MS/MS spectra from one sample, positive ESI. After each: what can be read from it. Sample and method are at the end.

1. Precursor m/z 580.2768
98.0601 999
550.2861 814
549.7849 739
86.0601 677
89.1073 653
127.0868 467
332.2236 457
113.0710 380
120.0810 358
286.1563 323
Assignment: By mass alone: 127.0868 C6H11N2O+, 120.0810 C8H10N+, 113.0710 C5H9N2O+, 98.0601 C5H8NO+, 89.1073 C4H13N2+, 86.0601 C4H8NO+. Elutes at 5.2 min.

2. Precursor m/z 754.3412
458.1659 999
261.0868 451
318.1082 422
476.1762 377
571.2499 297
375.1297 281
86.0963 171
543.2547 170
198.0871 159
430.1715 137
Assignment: Ranked ion formulas (unconfirmed): C35H52N3O15+, score 0.60. If right, neutral C35H51N3O15, [M+H]+. Assuming C35H52N3O15+: main product ions: 571.2499 C26H39N2O12+, 543.2547 C25H39N2O11+, 476.1762 C20H30NO12+, 458.1659 C20H28NO11+, 430.1715 C19H28NO10+, 375.1297 C16H23O10+, 318.1082 C15H16N3O5+, 261.0868 C13H13N2O4+, 198.0871 C8H12N3O3+, 86.0963 C5H12N+. Elutes at 5.3 min.

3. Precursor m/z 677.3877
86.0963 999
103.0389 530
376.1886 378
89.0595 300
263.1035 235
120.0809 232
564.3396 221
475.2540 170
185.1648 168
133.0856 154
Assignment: Ion formula probably C33H53N6O9+. (p = 0.57). Elutes at 5.3 min.
Peak formulas, by exact mass: 564.3396 C28H46N5O7+; 475.2540 C24H35N4O6+; 376.1886 C21H28O6+•; 185.1648 C10H21N2O+; 120.0809 C8H10N+; 103.0389 C4H7O3+; 86.0963 C5H12N+

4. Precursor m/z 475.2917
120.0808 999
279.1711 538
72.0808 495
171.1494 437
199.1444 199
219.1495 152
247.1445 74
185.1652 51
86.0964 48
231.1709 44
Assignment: Ion C25H39N4O5+, likely [M+H]+ of C25H38N4O5; structure open. A better scan would help confirm this. (p = 0.78). Elutes at 5.2 min.
Peak formulas, by exact mass: 279.1711 C15H23N2O3+; 247.1445 C14H19N2O2+; 231.1709 C11H23N2O3+; 219.1495 C13H19N2O+; 199.1444 C10H19N2O2+; 185.1652 C10H21N2O+; 171.1494 C9H19N2O+; 120.0808 C8H10N+; 86.0964 C5H12N+; 72.0808 C4H10N+
Structure candidates for C25H38N4O5 [M+H]+, most likely first: CCC(C)C(NC(=O)C1CCCN1C(=O)C(Cc1ccccc1)NC(=O)C(N)C(C)C)C(=O)O (in silico) (10%); CC(C)CC(NC(=O)C1CCCN1C(=O)C(Cc1ccccc1)NC(=O)C(N)C(C)C)C(=O)O (in silico) (4%); other (86%)

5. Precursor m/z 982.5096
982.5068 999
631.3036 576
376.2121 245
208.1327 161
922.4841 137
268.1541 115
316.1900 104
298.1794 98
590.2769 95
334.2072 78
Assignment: No confident match or formula. Elutes at 5.2 min.

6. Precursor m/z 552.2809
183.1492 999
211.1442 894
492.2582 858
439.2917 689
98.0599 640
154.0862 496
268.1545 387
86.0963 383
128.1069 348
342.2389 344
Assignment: Ion C28H42NO10+, likely [M+H]+ of C28H41NO10; structure open. (p = 0.85). Elutes at 5.3 min.
Peak formulas, by exact mass: 492.2582 C26H38NO8+ loss of C2H4O2; 268.1545 C14H22NO4+; 154.0862 C8H12NO2+; 128.1069 C7H14NO+; 98.0599 C5H8NO+; 86.0963 C5H12N+

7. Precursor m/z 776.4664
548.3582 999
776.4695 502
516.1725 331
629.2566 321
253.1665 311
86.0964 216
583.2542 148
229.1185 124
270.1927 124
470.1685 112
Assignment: By mass alone: 86.0964 C5H12N+. Elutes at 5.2 min.

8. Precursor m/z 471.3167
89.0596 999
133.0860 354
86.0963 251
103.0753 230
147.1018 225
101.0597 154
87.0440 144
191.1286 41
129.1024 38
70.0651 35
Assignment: By mass alone: 147.1018 C7H15O3+, 103.0753 C5H11O2+, 101.0597 C5H9O2+, 89.0596 C4H9O2+, 87.0440 C4H7O2+, 86.0963 C5H12N+. Elutes at 5.3 min.

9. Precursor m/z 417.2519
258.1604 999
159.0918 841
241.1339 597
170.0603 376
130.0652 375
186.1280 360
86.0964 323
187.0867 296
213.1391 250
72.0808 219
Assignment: [M+H]+ of C22H32N4O4; a weak lead is CCC(C)C(NC(=O)C(NC(=O)C(N)Cc1c[nH]c2ccccc12)C(C)C)C(=O)O or something close to it. (p = 0.52). Elutes at 5.2 min.
Peak formulas, by exact mass: 258.1604 C15H20N3O+; 241.1339 C15H17N2O+; 213.1391 C14H17N2+; 187.0867 C11H11N2O+; 186.1280 C13H16N+; 170.0603 C11H8NO+; 159.0918 C10H11N2+; 130.0652 C9H8N+; 86.0964 C5H12N+; 72.0808 C4H10N+
Structure candidates for C22H32N4O4 [M+H]+, most likely first: CCC(C)C(NC(=O)C(NC(=O)C(N)Cc1c[nH]c2ccccc12)C(C)C)C(=O)O (37%); CC(C)CC(NC(=O)C(NC(=O)C(N)Cc1c[nH]c2ccccc12)C(C)C)C(=O)O (17%); other (46%)

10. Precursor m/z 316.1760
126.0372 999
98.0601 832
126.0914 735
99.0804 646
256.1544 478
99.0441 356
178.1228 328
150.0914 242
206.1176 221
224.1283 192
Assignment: Ion C15H26NO6+, likely [M+H]+ of C15H25NO6; structure open. (p = 0.77). Elutes at 5.4 min.
Peak formulas, by exact mass: 256.1544 C13H22NO4+ loss of C2H4O2; 224.1283 C12H18NO3+ loss of C3H8O3; 206.1176 C12H16NO2+; 178.1228 C11H16NO+; 150.0914 C9H12NO+; 126.0914 C7H12NO+; 99.0804 C6H11O+; 99.0441 C5H7O2+; 98.0601 C5H8NO+

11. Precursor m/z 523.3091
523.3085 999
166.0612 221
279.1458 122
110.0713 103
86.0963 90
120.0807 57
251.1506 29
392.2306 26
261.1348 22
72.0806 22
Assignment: By mass alone: 120.0807 C8H10N+, 110.0713 C5H8N3+, 86.0963 C5H12N+, 72.0806 C4H10N+. Elutes at 5.0 min.

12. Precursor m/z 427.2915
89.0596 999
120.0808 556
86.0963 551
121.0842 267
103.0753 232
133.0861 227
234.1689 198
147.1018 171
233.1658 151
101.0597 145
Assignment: By mass alone: 147.1018 C7H15O3+, 120.0808 C8H10N+, 103.0753 C5H11O2+, 101.0597 C5H9O2+, 89.0596 C4H9O2+, 86.0963 C5H12N+. Elutes at 5.2 min.

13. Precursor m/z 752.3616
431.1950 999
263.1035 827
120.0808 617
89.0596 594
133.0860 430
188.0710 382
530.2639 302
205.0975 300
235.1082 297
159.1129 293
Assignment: By mass alone: 159.1129 C7H15N2O2+, 120.0808 C8H10N+, 89.0596 C4H9O2+. Elutes at 5.4 min.

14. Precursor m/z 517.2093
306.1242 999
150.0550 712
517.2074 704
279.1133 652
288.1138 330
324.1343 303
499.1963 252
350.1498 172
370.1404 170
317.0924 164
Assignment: Ion C28H29N4O6+, likely [M+H]+ of C28H28N4O6; structure open. (p = 0.78). Elutes at 5.1 min.
Peak formulas, by exact mass: 517.2074 C28H29N4O6+ (precursor); 499.1963 C28H27N4O5+ loss of H2O; 370.1404 C19H20N3O5+; 350.1498 C20H20N3O3+; 324.1343 C18H18N3O3+; 317.0924 C19H13N2O3+; 306.1242 C18H16N3O2+; 288.1138 C18H14N3O+; 279.1133 C17H15N2O2+; 150.0550 C8H8NO2+

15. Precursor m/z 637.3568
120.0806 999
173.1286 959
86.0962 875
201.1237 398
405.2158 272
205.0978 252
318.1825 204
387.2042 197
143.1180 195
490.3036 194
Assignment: Ion C30H49N6O9+, likely [M+H]+ of C30H48N6O9; structure open. (p = 0.70). Elutes at 5.3 min.
Peak formulas, by exact mass: 490.3036 C25H40N5O5+; 405.2158 C22H31NO6+•; 205.0978 C11H13N2O2+; 201.1237 C9H17N2O3+; 173.1286 C8H17N2O2+; 143.1180 C7H15N2O+; 120.0806 C8H10N+; 86.0962 C5H12N+
Structure candidates for C30H48N6O9 [M+H]+, most likely first: CCC(C)C(NC(=O)CNC(=O)C(CC(C)C)NC(=O)C(N)Cc1ccccc1)C(=O)NC(C(=O)NC(CO)C(=O)O)C(C)O (8%); CC(C)CC(N)C(=O)NC(CO)C(=O)NC(C)C(=O)NC(Cc1ccccc1)C(=O)NC(CO)C(=O)NC(CC(C)C)C(=O)O (in silico) (3%); other (89%)

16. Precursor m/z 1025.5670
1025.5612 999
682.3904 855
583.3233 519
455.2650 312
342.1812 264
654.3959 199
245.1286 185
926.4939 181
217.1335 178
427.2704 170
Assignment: Ion formula probably C50H77N10O13+. (p = 0.51). Elutes at 5.3 min.
Peak formulas, by exact mass: 1025.5612 C50H77N10O13+ (precursor); 342.1812 C19H24N3O3+; 245.1286 C14H17N2O2+; 217.1335 C13H17N2O+

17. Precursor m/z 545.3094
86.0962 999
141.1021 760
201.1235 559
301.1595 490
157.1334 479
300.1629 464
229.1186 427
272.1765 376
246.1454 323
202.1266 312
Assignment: Ion formula probably C27H41N6O6+. (p = 0.54). Elutes at 5.1 min.
Peak formulas, by exact mass: 272.1765 C16H22N3O+; 246.1454 C10H20N3O4+; 229.1186 C10H17N2O4+; 201.1235 C9H17N2O3+; 157.1334 C8H17N2O+; 141.1021 C7H13N2O+; 86.0962 C5H12N+

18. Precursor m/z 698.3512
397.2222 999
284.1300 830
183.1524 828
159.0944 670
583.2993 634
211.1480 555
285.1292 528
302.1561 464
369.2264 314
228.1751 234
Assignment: Ion formula probably C34H48N7O9+. (p = 0.58). Elutes at 5.1 min.
Peak formulas, by exact mass: 583.2993 C30H41N5O7+•; 369.2264 C20H33O6+; 302.1561 C9H24N3O8+; 285.1292 C9H21N2O8+; 284.1300 C20H16N2+•; 228.1751 C16H22N+; 211.1480 C16H19+

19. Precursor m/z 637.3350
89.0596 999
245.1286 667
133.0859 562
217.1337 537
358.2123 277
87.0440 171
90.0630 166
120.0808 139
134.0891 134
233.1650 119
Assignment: By mass alone: 120.0808 C8H10N+, 89.0596 C4H9O2+, 87.0440 C4H7O2+. Elutes at 5.1 min.

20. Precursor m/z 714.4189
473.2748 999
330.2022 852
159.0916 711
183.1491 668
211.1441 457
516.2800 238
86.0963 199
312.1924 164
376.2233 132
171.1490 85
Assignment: Ion formula probably C36H56N7O8+. (p = 0.80). Elutes at 5.3 min.
Peak formulas, by exact mass: 330.2022 C15H28N3O5+; 211.1441 C11H19N2O2+; 183.1491 C10H19N2O+; 171.1490 C9H19N2O+; 159.0916 C10H11N2+; 86.0963 C5H12N+

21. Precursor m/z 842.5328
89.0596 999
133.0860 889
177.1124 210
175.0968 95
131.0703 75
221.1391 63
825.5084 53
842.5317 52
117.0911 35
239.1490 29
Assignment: Ion formula probably C37H80NO19+. (p = 0.54). Elutes at 5.2 min.
Peak formulas, by exact mass: 842.5317 C37H80NO19+ (precursor); 825.5084 C37H77O19+ loss of NH3; 221.1391 C10H21O5+; 177.1124 C8H17O4+; 175.0968 C8H15O4+; 131.0703 C6H11O3+; 89.0596 C4H9O2+

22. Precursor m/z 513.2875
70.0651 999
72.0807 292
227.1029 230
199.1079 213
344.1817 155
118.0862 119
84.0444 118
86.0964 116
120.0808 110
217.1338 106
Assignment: By mass alone: 120.0808 C8H10N+, 118.0862 C5H12NO2+, 86.0964 C5H12N+, 84.0444 C4H6NO+, 72.0807 C4H10N+, 70.0651 C4H8N+. Elutes at 5.3 min.

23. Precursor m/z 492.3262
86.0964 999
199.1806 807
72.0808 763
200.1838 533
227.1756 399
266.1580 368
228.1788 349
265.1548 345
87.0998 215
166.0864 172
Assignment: By mass alone: 86.0964 C5H12N+, 72.0808 C4H10N+. Ranked ion formulas (unconfirmed): C27H46N3O3S+, score 0.28. Elutes at 5.3 min.

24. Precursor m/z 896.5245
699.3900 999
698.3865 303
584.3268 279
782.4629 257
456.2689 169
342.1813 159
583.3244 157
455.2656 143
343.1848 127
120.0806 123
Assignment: Ion formula probably C45H70N9O10+. (p = 0.56). Elutes at 5.3 min.
Peak formulas, by exact mass: 782.4629 C44H60N7O6+; 698.3865 C35H52N7O8+; 343.1848 C12H23N8O4+; 342.1813 C19H24N3O3+; 120.0806 C8H10N+

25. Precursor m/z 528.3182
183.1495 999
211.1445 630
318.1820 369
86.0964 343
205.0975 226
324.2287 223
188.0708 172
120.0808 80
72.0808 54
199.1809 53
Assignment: Ion C28H42N5O5+, likely [M+H]+ of C28H41N5O5; structure open. (p = 0.81). Elutes at 5.4 min.
Peak formulas, by exact mass: 324.2287 C17H30N3O3+; 318.1820 C17H24N3O3+; 211.1445 C11H19N2O2+; 205.0975 C11H13N2O2+; 199.1809 C11H23N2O+; 188.0708 C11H10NO2+; 183.1495 C10H19N2O+; 120.0808 C8H10N+; 86.0964 C5H12N+; 72.0808 C4H10N+

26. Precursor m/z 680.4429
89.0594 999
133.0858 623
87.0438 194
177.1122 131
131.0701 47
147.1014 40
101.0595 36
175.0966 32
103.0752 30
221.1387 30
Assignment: [M+NH4]+ of C30H62O15; a weak lead is OCCOCCOCCOCCOCCOCCOCCCCOCCOCCOCCOCCOCCOCCOCCO or something close to it. Likely class: Organooxygen compounds. (p = 0.52). Elutes at 5.2 min.
Peak formulas, by exact mass: 177.1122 C8H17O4+; 131.0701 C6H11O3+; 89.0594 C4H9O2+; 87.0438 C4H7O2+
Structure candidates for C30H62O15 [M+NH4]+, most likely first: CCOCCOCCOCCOCCOCCOCCOCCOCCOCCOCCOCCOCCOCCOCCO (30%); OCCOCCOCCOCCOCCOCCOCCCCOCCOCCOCCOCCOCCOCCOCCO (17%); other (53%)

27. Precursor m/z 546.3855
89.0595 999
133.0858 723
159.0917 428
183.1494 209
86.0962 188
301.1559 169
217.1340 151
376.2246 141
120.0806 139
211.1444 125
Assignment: Ion C25H56NO11+, likely [M+NH4]+ of C25H52O11; structure open. A better scan would help confirm this. (p = 0.89). Elutes at 5.0 min.
Peak formulas, by exact mass: 89.0595 C4H9O2+
Structure candidates for C25H52O11 [M+NH4]+, most likely first: CC(CO)OCC(C)OCC(C)OCC(C)OCC(C)OCCOCCOCCOCCOCCO (in silico) (9%); CC(O)COC(C)COC(C)COC(C)COC(C)COCCOCCOCCOCCOCCO (in silico) (4%); other (87%)

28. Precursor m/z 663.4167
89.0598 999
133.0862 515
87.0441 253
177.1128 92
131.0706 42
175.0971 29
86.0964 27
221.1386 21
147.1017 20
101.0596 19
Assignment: Ion formula probably C30H63O15+. Likely class: Organooxygen compounds. (p = 0.85). Elutes at 5.1 min.
Peak formulas, by exact mass: 177.1128 C8H17O4+; 131.0706 C6H11O3+; 89.0598 C4H9O2+; 87.0441 C4H7O2+

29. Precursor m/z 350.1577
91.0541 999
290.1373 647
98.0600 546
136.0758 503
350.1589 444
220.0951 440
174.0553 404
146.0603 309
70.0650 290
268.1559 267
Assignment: Ion formula probably C16H25NNaO6+. This ion alone may not settle the call. (p = 0.86). Elutes at 5.1 min.
Peak formulas, by exact mass: 350.1589 C16H25NNaO6+ (precursor); 290.1373 C14H21NNaO4+ loss of C2H4O2; 220.0951 C10H15NNaO3+; 174.0553 C10H8NO2+; 146.0603 C9H8NO+; 136.0758 C8H10NO+; 98.0600 C5H8NO+; 91.0541 C7H7+; 70.0650 C4H8N+

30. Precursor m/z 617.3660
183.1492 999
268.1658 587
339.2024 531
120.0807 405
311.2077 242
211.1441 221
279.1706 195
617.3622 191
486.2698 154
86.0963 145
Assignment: Ion C31H49N6O7+, likely [M+H]+ of C31H48N6O7; structure open. A better scan would help confirm this. (p = 0.86). Elutes at 5.4 min.
Peak formulas, by exact mass: 617.3622 C31H49N6O7+ (precursor); 486.2698 C25H36N5O5+; 339.2024 C16H27N4O4+; 279.1706 C15H23N2O3+; 268.1658 C13H22N3O3+; 211.1441 C11H19N2O2+; 183.1492 C10H19N2O+; 120.0807 C8H10N+; 86.0963 C5H12N+

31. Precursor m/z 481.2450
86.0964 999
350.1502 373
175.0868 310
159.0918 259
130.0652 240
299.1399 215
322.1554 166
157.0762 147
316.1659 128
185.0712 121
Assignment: Ion formula probably C26H33N4O5+. A better scan would help confirm this. (p = 0.73). Elutes at 5.2 min.
Peak formulas, by exact mass: 350.1502 C20H20N3O3+; 322.1554 C19H20N3O2+; 316.1659 C17H22N3O3+; 299.1399 C17H19N2O3+; 185.0712 C11H9N2O+; 175.0868 C10H11N2O+; 159.0918 C10H11N2+; 157.0762 C10H9N2+; 130.0652 C9H8N+; 86.0964 C5H12N+

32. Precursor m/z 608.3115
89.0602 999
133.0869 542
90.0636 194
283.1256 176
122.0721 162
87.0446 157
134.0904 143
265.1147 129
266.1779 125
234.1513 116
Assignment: By mass alone: 89.0602 C4H9O2+, 87.0446 C4H7O2+. Elutes at 5.3 min.

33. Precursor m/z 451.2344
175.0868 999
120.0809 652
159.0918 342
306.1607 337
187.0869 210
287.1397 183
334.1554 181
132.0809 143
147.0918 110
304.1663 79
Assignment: [M+H]+ of C25H30N4O4; a weak lead is CC(C)C(NC(=O)C(Cc1c[nH]c2ccccc12)NC(=O)C(N)Cc1ccccc1)C(=O)O or something close to it. (p = 0.53). Elutes at 5.2 min.
Peak formulas, by exact mass: 334.1554 C20H20N3O2+; 306.1607 C19H20N3O+; 304.1663 C16H22N3O3+; 287.1397 C16H19N2O3+; 187.0869 C11H11N2O+; 175.0868 C10H11N2O+; 159.0918 C10H11N2+; 147.0918 C9H11N2+; 132.0809 C9H10N+; 120.0809 C8H10N+
Structure candidates for C25H30N4O4 [M+H]+, most likely first: CC(C)C(NC(=O)C(Cc1c[nH]c2ccccc12)NC(=O)C(N)Cc1ccccc1)C(=O)O (53%); other (47%)

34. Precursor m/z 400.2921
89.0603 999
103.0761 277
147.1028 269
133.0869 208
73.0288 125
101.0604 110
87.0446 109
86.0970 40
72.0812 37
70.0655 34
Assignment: Ion C18H42NO8+, likely [M+NH4]+ of C18H38O8; structure open. (p = 0.83). Elutes at 5.1 min.
Peak formulas, by exact mass: 103.0761 C5H11O2+; 101.0604 C5H9O2+; 89.0603 C4H9O2+; 87.0446 C4H7O2+; 73.0288 C3H5O2+

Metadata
Sample origin: Burkholderia
Instrument: Orbitrap ID-X
Method: Orbitrap ID-X LC-MS/MS
Extract: XAD resin
Genotype: empty vector control
Title: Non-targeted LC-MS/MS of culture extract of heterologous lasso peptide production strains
